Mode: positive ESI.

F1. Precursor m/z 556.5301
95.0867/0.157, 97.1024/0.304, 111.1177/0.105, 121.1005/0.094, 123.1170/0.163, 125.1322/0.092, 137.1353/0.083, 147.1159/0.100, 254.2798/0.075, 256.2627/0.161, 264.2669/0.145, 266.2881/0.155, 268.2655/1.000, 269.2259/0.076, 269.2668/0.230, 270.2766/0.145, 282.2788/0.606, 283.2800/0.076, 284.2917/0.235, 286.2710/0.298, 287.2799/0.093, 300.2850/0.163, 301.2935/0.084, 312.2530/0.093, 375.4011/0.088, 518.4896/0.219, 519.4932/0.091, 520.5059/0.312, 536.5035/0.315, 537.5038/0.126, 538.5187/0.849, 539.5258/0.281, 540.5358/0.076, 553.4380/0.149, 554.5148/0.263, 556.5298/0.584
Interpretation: The ion is C34H70NO4+. Elutes at 507 s.

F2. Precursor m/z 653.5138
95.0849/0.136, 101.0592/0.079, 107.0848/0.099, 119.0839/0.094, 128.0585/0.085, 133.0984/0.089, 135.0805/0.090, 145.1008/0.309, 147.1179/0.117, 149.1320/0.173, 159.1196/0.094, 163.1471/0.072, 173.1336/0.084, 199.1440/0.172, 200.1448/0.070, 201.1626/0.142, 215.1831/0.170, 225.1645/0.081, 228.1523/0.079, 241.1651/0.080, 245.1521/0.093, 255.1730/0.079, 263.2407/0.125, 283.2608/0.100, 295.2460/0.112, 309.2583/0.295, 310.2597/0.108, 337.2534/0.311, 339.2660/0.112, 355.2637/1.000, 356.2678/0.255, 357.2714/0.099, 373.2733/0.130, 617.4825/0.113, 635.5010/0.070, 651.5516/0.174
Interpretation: Tentative composition C42H69O5+. Elutes at 508 s.
Peak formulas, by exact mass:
  635.5010: C42H67O4+ (loss of H2O)
  373.2733: C24H37O3+
  355.2637: C24H35O2+
  339.2660: C24H35O+
  337.2534: C24H33O+
  309.2583: C23H33+
  255.1730: C18H23O+
  245.1521: C16H21O2+
  225.1645: C17H21+
  201.1626: C15H21+
  163.1471: C12H19+
  149.1320: C11H17+
  145.1008: C11H13+
  135.0805: C9H11O+
  107.0848: C8H11+
  101.0592: C5H9O2+
  95.0849: C7H11+
Chance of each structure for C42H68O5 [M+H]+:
  CCC=CCC=CCC=CCCCCCCCC(=O)OC1CCC2(C)C(CCC3C2CC(O)C2(C)C(C(C)CCC(=O)O)CCC32)C1: 13%
  CCCCCCCCCCCCc1ccccc1OC(=O)CCC(C)C1CCC2C3C(O)CC4CC(O)CCC4(C)C3CC(O)C12C: 3%
  none of these: 84%

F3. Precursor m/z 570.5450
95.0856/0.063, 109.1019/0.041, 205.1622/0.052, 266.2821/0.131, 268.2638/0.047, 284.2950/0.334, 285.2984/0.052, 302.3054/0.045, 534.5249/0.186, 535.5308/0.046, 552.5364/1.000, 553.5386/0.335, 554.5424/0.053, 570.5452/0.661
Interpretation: Tentatively the lipid Cer 35:0;O3 (C35H71NO4, [M+H]+). Elutes at 508 s.
Peak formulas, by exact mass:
  570.5452: C35H72NO4+ precursor
  552.5364: C35H70NO3+ (loss of H2O)
  534.5249: C35H68NO2+ (loss of 2 H2O)
  302.3054: C18H40NO2+
  284.2950: C18H38NO+
  268.2638: C17H34NO+
  109.1019: C8H13+
  95.0856: C7H11+

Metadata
Organism: Homo sapiens
Mass spectrometer: maXis
Sample: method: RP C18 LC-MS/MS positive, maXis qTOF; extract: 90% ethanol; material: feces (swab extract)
Project: AMG 500 antibiotics 09222016
Repository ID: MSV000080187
